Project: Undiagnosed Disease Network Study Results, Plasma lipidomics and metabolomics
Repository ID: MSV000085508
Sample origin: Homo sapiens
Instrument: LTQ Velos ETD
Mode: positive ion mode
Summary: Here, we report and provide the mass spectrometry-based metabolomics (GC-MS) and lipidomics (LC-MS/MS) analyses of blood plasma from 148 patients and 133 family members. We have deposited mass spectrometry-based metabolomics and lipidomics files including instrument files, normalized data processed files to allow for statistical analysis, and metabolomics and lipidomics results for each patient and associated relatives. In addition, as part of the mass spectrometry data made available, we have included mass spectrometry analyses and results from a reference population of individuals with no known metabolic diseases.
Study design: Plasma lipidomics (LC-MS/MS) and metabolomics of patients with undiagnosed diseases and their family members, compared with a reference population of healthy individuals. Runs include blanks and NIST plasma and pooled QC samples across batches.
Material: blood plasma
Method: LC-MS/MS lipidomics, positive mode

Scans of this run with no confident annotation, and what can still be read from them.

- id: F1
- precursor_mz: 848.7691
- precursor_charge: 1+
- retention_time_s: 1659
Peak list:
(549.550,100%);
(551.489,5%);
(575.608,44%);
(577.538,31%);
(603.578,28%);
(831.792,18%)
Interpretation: Composition C53H102NO6+; not identified further. A better scan would help confirm this.

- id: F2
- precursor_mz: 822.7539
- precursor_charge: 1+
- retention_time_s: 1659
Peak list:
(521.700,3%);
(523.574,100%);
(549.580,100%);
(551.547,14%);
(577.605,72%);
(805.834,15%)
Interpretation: Composition C51H100NO6+; not identified further. A better scan would help confirm this.

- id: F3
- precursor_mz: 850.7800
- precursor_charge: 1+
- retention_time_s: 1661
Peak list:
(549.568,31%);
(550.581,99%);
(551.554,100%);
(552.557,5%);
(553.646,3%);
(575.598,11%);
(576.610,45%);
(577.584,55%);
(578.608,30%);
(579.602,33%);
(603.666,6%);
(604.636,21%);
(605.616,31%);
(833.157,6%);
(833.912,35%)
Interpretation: Ion formula probably C53H102NO6+. The selected precursor is its M+2 isotope peak.

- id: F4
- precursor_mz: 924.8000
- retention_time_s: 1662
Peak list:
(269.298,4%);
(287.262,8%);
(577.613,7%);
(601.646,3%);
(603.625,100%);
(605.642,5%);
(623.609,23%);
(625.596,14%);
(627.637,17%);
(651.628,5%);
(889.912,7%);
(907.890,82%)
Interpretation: Ion formula probably C59H106NO6+. A better scan would help confirm this.

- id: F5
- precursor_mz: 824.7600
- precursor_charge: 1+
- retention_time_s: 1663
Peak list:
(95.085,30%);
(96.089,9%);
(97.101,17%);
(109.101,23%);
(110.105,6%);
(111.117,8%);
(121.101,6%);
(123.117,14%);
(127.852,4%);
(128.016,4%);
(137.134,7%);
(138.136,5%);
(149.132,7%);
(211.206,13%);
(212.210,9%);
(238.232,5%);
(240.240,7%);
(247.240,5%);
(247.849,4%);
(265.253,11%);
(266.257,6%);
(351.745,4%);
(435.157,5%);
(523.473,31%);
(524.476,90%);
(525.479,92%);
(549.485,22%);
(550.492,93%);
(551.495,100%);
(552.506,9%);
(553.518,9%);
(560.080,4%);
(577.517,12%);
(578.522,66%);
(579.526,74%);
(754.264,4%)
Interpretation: Ion formula probably C51H100NO6+. The selected precursor is its M+2 isotope peak.

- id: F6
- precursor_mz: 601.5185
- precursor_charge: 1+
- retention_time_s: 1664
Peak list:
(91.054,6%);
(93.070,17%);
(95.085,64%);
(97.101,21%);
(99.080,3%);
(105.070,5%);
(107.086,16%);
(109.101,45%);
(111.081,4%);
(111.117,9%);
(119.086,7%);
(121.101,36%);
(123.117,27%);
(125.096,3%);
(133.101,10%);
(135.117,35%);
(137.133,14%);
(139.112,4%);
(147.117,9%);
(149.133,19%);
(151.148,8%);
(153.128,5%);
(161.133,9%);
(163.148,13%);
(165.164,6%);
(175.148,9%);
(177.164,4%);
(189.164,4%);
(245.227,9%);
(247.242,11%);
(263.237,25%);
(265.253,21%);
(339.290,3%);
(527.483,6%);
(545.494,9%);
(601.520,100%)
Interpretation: Fragment formulas: 263.237 C18H31O+, 135.117 C10H15+, 123.117 C9H15+, 121.101 C9H13+, 109.101 C8H13+, 95.085 C7H11+. C39H69O4+; most likely C39H70O5 as [M+H-H2O]+. No structure assigned. Confidence 0.85.

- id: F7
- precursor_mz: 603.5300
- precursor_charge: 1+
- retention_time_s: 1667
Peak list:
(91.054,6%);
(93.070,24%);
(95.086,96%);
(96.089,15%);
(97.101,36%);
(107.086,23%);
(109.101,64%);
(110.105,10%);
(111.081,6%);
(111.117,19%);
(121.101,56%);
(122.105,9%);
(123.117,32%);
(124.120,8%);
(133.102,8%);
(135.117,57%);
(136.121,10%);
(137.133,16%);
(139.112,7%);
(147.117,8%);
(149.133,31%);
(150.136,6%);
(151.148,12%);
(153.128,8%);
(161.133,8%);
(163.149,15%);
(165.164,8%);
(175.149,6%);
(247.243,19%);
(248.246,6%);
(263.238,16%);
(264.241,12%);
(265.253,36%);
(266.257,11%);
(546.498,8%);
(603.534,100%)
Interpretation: Ranked ion formulas (unconfirmed): C34H71N2O6+ 0.69. If C34H71N2O6+: peaks explained: 135.117 C10H15+, 121.101 C9H13+, 109.101 C8H13+, 95.086 C7H11+.

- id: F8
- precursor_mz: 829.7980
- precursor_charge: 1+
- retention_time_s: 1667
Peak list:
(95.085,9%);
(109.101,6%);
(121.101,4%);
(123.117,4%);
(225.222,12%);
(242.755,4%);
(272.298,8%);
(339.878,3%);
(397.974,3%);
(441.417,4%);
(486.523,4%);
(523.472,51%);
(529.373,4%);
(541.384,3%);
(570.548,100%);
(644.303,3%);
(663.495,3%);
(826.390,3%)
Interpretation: Fragments with one fitting formula: 109.101 C8H13+, 95.085 C7H11+.
